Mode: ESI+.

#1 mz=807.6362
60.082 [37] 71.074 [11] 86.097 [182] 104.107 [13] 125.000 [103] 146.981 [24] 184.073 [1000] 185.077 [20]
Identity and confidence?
Best ion formula, uncertain: C45H89N2NaO6P+. (p = 0.77). Elutes at 869 s.
Peaks: m/z 86.097 C5H12N+

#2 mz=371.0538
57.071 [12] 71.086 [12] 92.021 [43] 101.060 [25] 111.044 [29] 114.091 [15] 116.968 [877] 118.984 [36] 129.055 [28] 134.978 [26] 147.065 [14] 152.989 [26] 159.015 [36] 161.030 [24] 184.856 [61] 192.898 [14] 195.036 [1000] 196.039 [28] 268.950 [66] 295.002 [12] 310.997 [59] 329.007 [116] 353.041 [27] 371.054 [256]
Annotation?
Reads as metal adduct ion. (p = 0.78). Elutes at 869 s.

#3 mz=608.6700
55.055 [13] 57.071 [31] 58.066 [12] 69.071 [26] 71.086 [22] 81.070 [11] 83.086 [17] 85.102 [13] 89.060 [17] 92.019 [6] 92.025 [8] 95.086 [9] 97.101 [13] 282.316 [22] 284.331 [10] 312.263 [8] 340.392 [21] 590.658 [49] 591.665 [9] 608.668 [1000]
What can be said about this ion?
Likely formula C41H85NO ([M+H]+, ion C41H86NO+). (p = 0.74). Elutes at 870 s.
Peaks: m/z 55.055 C4H7+ | m/z 57.071 C4H9+ | m/z 58.066 C3H8N+ | m/z 69.071 C5H9+ | m/z 71.086 C5H11+ | m/z 81.070 C6H9+ | m/z 83.086 C6H11+ | m/z 85.102 C6H13+ | m/z 95.086 C7H11+ | m/z 97.101 C7H13+ | m/z 282.316 C19H40N+ | m/z 608.668 C41H86NO+ (precursor)

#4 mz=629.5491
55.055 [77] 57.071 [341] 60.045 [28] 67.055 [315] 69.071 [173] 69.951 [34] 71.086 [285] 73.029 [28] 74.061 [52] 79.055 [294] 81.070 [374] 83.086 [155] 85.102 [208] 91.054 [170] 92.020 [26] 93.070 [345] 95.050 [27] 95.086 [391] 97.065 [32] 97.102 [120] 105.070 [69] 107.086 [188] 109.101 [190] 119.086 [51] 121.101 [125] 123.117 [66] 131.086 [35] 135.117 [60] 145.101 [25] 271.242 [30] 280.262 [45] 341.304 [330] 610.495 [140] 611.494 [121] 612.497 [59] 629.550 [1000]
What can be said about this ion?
Best ion formula, uncertain: C41H73O4+. (p = 0.74). Elutes at 870 s.
Peaks: m/z 55.055 C4H7+ | m/z 57.071 C4H9+ | m/z 67.055 C5H7+ | m/z 69.071 C5H9+ | m/z 71.086 C5H11+ | m/z 73.029 C3H5O2+ | m/z 79.055 C6H7+ | m/z 81.070 C6H9+ | m/z 83.086 C6H11+ | m/z 85.102 C6H13+ | m/z 91.054 C7H7+ | m/z 93.070 C7H9+ | m/z 95.050 C6H7O+ | m/z 95.086 C7H11+ | m/z 97.065 C6H9O+ | m/z 97.102 C7H13+ | m/z 105.070 C8H9+ | m/z 107.086 C8H11+ | m/z 109.101 C8H13+ | m/z 119.086 C9H11+ | m/z 121.101 C9H13+ | m/z 123.117 C9H15+ | m/z 131.086 C10H11+ | m/z 135.117 C10H15+ | m/z 145.101 C11H13+ | m/z 271.242 C20H31+ | m/z 629.550 C41H73O4+ (precursor)

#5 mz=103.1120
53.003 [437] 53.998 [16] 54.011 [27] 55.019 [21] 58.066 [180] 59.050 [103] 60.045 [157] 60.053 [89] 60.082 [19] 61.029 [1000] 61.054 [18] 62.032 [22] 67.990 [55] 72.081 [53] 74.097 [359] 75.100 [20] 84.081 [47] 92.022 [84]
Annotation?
By mass alone: 74.097 C4H12N+, 72.081 C4H10N+. No confident formula. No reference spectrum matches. Elutes at 871 s.

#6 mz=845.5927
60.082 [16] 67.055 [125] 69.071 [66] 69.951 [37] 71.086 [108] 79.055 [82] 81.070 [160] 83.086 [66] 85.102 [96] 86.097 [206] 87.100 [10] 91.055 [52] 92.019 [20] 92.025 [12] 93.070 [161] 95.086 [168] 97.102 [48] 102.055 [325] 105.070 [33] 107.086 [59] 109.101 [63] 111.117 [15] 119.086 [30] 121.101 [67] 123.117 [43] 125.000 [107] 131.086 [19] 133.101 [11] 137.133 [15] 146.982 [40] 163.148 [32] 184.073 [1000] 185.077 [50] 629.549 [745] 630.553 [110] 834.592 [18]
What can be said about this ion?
By mass alone: 121.101 C9H13+, 109.101 C8H13+, 107.086 C8H11+, 102.055 C4H8NO2+, 95.086 C7H11+, 93.070 C7H9+, 91.055 C7H7+, 86.097 C5H12N+, 85.102 C6H13+, 83.086 C6H11+, 81.070 C6H9+, 79.055 C6H7+, 71.086 C5H11+, 69.071 C5H9+, 67.055 C5H7+. No confident formula. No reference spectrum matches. Elutes at 873 s.

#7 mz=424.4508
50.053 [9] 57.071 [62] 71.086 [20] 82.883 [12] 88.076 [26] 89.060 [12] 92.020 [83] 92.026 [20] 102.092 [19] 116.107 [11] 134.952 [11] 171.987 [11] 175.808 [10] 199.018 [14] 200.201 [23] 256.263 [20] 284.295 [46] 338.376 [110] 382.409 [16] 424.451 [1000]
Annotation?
Ion formula C28H58NO+; adduct and structure open. Elutes at 873 s.

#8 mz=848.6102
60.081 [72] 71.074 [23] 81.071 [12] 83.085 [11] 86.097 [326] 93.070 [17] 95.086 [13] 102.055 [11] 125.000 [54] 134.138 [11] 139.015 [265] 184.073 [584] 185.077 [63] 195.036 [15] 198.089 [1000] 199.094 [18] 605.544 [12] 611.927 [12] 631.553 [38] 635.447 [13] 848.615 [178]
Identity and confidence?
By mass alone: 86.097 C5H12N+, 60.081 C3H10N+. No confident formula. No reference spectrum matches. Elutes at 874 s.

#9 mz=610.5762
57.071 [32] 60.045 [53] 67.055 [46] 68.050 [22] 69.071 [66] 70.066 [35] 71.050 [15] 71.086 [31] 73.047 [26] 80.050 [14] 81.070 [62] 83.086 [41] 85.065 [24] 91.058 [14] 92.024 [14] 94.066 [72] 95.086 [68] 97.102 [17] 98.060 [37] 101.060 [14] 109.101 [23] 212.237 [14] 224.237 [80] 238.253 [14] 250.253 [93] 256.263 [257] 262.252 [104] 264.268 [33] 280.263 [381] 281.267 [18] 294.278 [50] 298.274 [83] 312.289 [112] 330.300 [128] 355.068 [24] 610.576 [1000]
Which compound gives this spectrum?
Best ion formula, uncertain: C38H76NO4+. Elutes at 875 s.

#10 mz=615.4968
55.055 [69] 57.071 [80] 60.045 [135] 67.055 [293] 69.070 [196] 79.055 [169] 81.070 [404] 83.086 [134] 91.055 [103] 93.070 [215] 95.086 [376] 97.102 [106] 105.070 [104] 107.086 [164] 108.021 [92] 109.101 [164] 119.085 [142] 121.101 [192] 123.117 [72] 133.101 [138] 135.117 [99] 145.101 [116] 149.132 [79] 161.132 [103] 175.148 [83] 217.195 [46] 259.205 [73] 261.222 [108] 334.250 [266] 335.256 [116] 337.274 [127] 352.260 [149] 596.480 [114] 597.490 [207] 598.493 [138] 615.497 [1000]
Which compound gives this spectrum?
Best ion formula, uncertain: C39H67O5+. (p = 0.80). Elutes at 876 s.
Peaks: m/z 55.055 C4H7+ | m/z 57.071 C4H9+ | m/z 67.055 C5H7+ | m/z 69.070 C5H9+ | m/z 79.055 C6H7+ | m/z 81.070 C6H9+ | m/z 83.086 C6H11+ | m/z 91.055 C7H7+ | m/z 93.070 C7H9+ | m/z 95.086 C7H11+ | m/z 97.102 C7H13+ | m/z 105.070 C8H9+ | m/z 107.086 C8H11+ | m/z 108.021 C6H4O2+• | m/z 109.101 C8H13+ | m/z 119.085 C9H11+ | m/z 121.101 C9H13+ | m/z 123.117 C9H15+ | m/z 133.101 C10H13+ | m/z 135.117 C10H15+ | m/z 145.101 C11H13+ | m/z 149.132 C11H17+ | m/z 161.132 C12H17+ | m/z 175.148 C13H19+ | m/z 217.195 C16H25+ | m/z 261.222 C18H29O+ | m/z 334.250 C21H34O3+• | m/z 337.274 C21H37O3+ | m/z 596.480 C39H64O4+• | m/z 597.490 C39H65O4+ (H2O lost) | m/z 615.497 C39H67O5+ (precursor)

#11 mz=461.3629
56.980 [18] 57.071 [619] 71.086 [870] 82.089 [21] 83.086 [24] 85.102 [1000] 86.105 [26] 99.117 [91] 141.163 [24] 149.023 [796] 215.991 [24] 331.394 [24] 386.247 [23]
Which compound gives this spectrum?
[M+H]+ of C29H48O4; a weak lead is CC(C)CCCCCCCCOC(=O)c1ccccc1C(=O)OCCCCCCCC(C)C or something close to it. Class: Benzene and substituted derivatives. (p = 0.51). Elutes at 876 s.
Peaks: m/z 57.071 C4H9+ | m/z 71.086 C5H11+ | m/z 85.102 C6H13+ | m/z 99.117 C7H15+ | m/z 149.023 C8H5O3+
Structure candidates for C29H48O4 [M+H]+, most likely first: CC(C)CCCCCCCCOC(=O)c1ccccc1C(=O)OCCCCCCCC(C)C (16%) | 1-O-decyl 2-O-undecyl benzene-1,2-dicarboxylate, CCCCCCCCCCCOC(=O)c1ccccc1C(=O)OCCCCCCCCCC (8%) | CC(C)CCCCCCCCCCOC(=O)c1ccccc1C(=O)OCCCCCC(C)C (5%) | 1-O-decyl 2-O-(9-methyldecyl) benzene-1,2-dicarboxylate, CCCCCCCCCCOC(=O)c1ccccc1C(=O)OCCCCCCCCC(C)C (4%) | 2-O-(8-methylnonyl) 1-O-undecyl benzene-1,2-dicarboxylate, CCCCCCCCCCCOC(=O)c1ccccc1C(=O)OCCCCCCCC(C)C (3%) | something else (64%)

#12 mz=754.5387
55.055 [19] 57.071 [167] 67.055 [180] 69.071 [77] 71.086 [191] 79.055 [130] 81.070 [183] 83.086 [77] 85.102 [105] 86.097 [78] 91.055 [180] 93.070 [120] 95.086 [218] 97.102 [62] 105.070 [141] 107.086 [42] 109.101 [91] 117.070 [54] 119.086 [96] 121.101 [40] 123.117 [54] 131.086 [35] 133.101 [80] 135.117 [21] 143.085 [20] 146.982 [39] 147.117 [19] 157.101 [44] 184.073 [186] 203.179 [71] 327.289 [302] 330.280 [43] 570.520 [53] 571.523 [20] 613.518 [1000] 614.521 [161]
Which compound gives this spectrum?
Ion formula C42H77NO8P+; adduct and structure open. Class: Glycerophospholipids. (p = 1.00). Elutes at 877 s.
Peaks: m/z 57.071 C4H9+ | m/z 67.055 C5H7+ | m/z 69.071 C5H9+ | m/z 71.086 C5H11+ | m/z 79.055 C6H7+ | m/z 81.070 C6H9+ | m/z 83.086 C6H11+ | m/z 85.102 C6H13+ | m/z 86.097 C5H12N+ | m/z 91.055 C7H7+ | m/z 93.070 C7H9+ | m/z 95.086 C7H11+ | m/z 97.102 C7H13+ | m/z 105.070 C8H9+ | m/z 107.086 C8H11+ | m/z 109.101 C8H13+ | m/z 117.070 C9H9+ | m/z 119.086 C9H11+ | m/z 121.101 C9H13+ | m/z 123.117 C9H15+ | m/z 133.101 C10H13+ | m/z 157.101 C12H13+ | m/z 184.073 C5H15NO4P+ | m/z 203.179 C15H23+ | m/z 327.289 C20H39O3+ | m/z 330.280 C22H36NO+

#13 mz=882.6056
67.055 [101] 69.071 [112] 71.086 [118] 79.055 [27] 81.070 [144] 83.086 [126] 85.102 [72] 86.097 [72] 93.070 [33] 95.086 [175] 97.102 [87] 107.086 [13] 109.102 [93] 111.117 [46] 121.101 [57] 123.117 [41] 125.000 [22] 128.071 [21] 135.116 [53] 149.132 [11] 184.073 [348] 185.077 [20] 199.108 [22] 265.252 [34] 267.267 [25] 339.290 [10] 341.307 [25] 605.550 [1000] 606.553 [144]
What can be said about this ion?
Best ion formula, uncertain: C45H89NO13P+. Class: Glycerophospholipids. (p = 0.85). Elutes at 877 s.
Peaks: m/z 67.055 C5H7+ | m/z 69.071 C5H9+ | m/z 71.086 C5H11+ | m/z 81.070 C6H9+ | m/z 83.086 C6H11+ | m/z 85.102 C6H13+ | m/z 95.086 C7H11+ | m/z 97.102 C7H13+ | m/z 109.102 C8H13+ | m/z 111.117 C8H15+ | m/z 121.101 C9H13+ | m/z 123.117 C9H15+ | m/z 135.116 C10H15+ | m/z 184.073 C5H15NO4P+ | m/z 605.550 C39H73O4+

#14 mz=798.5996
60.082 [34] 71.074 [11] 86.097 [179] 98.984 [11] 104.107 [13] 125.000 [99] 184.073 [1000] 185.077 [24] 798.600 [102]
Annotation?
Best ion formula, uncertain: C45H85NO8P+. Class: Glycerophospholipids. (p = 0.89). Elutes at 879 s.
Peaks: m/z 86.097 C5H12N+ | m/z 125.000 C2H6O4P+ | m/z 184.073 C5H15NO4P+ | m/z 798.600 C45H85NO8P+ (precursor)

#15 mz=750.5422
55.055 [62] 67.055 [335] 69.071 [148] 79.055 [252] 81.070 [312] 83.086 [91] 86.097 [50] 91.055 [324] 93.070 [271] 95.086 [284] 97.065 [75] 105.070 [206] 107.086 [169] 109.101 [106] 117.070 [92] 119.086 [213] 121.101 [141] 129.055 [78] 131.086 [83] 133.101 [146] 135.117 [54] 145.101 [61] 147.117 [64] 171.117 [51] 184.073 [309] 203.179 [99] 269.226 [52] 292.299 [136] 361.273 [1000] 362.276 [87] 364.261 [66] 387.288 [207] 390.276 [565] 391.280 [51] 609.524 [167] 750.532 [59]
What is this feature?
Ion formula C43H77NO7P+; adduct and structure open. Class: Glycerophospholipids. (p = 0.96). Elutes at 879 s.
Peaks: m/z 55.055 C4H7+ | m/z 67.055 C5H7+ | m/z 69.071 C5H9+ | m/z 79.055 C6H7+ | m/z 81.070 C6H9+ | m/z 83.086 C6H11+ | m/z 86.097 C5H12N+ | m/z 91.055 C7H7+ | m/z 93.070 C7H9+ | m/z 95.086 C7H11+ | m/z 97.065 C6H9O+ | m/z 105.070 C8H9+ | m/z 107.086 C8H11+ | m/z 109.101 C8H13+ | m/z 117.070 C9H9+ | m/z 119.086 C9H11+ | m/z 121.101 C9H13+ | m/z 129.055 C6H9O3+ | m/z 131.086 C10H11+ | m/z 133.101 C10H13+ | m/z 135.117 C10H15+ | m/z 145.101 C11H13+ | m/z 147.117 C11H15+ | m/z 171.117 C13H15+ | m/z 184.073 C5H15NO4P+ | m/z 203.179 C15H23+ | m/z 364.261 C18H39NO4P+ | m/z 390.276 C24H38O4+•

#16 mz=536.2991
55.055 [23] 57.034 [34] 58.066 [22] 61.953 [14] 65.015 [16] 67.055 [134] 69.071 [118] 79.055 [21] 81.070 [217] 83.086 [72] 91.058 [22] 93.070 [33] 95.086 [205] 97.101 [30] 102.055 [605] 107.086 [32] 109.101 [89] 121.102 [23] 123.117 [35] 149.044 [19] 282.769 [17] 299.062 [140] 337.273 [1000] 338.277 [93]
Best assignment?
By mass alone: 109.101 C8H13+, 102.055 C4H8NO2+, 95.086 C7H11+, 83.086 C6H11+, 81.070 C6H9+, 69.071 C5H9+, 67.055 C5H7+. No confident formula. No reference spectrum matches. Elutes at 881 s.

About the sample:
Organism: Homo sapiens
Mass spectrometer: Q-Exactive MS
Study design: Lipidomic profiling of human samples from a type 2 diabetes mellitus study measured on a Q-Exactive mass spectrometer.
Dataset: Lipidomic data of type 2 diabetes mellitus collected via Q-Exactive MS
Keywords: metabolomics
